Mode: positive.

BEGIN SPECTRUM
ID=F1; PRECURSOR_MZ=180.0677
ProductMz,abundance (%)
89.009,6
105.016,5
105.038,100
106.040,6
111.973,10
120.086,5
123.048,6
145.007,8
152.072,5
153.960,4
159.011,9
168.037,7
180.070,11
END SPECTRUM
Ion formula probably C6H14NO3S+. This ion alone may not settle the call. (p = 0.65). RT 1.5 min.
Annotated peaks: 105.038 C4H9OS+ (C2H5NO2 lost) | 123.048 C4H11O2S+ (C2H3NO lost) | 180.070 C6H14NO3S+ (precursor)

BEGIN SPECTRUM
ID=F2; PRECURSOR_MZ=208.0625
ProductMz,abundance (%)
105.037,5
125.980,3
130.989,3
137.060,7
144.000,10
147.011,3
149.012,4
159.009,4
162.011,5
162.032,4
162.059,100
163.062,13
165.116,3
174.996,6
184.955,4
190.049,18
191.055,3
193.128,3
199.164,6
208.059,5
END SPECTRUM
Likely formula C7H13NO4S ([M+H]+, ion C7H14NO4S+). This scan alone may not settle the call. (p = 0.78). RT 1.5 min.
Annotated peaks: 105.037 C4H9OS+ | 162.059 C6H12NO2S+ (CH2O2 lost)

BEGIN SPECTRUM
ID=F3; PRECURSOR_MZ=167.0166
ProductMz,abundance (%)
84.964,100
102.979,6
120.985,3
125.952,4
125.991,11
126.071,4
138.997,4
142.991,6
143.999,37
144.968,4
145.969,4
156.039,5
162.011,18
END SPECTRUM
Probably not a sample metabolite as such: manganese adduct ion, MnC6H10NO+. (p = 0.63). RT 1.2 min.

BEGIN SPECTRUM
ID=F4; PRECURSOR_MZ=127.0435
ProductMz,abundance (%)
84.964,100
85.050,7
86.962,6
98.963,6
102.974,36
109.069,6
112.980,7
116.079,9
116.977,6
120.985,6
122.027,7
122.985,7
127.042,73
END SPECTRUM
Likely inorganic or metal-containing ion. This scan alone may not settle the call. (p = 0.61). RT 0.6 min.

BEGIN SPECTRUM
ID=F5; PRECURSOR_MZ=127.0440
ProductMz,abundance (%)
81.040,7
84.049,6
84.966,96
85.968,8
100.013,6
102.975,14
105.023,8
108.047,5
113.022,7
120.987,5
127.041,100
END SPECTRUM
Likely inorganic or metal-containing ion. (p = 0.80). RT 1.3 min.

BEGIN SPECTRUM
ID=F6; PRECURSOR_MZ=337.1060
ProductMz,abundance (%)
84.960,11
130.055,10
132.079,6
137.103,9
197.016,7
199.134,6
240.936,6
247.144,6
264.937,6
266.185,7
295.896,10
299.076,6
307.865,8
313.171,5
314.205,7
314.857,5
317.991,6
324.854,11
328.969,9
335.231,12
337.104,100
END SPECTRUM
Ion formula C18H18NaO5+; adduct and structure open. This ion alone may not settle the call. RT 1.2 min.

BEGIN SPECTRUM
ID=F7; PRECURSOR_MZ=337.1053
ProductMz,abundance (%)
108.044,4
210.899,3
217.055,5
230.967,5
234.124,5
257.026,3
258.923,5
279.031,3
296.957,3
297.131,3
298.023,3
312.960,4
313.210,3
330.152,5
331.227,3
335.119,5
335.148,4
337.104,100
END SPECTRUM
Ion formula C18H18NaO5+; adduct and structure open. This ion alone may not settle the call. RT 1.8 min.

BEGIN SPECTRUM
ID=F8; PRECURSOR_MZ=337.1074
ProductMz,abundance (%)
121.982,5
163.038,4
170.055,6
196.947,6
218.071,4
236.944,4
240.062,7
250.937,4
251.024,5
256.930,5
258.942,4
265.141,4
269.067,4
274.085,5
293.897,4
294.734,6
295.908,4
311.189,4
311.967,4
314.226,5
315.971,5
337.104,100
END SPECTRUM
Ion formula probably C18H18NaO5+. This ion alone may not settle the call. RT 0.6 min.

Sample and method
Sample origin: Homo sapiens
Instrument: impact
This injection: clinical group: healthy; method: C18 reverse phase, ESI positive, Maxis Impact HD; time: day 12; material: feces; extract: ethanol-water (9:1)
Study: Malawi Legume Study
Accession: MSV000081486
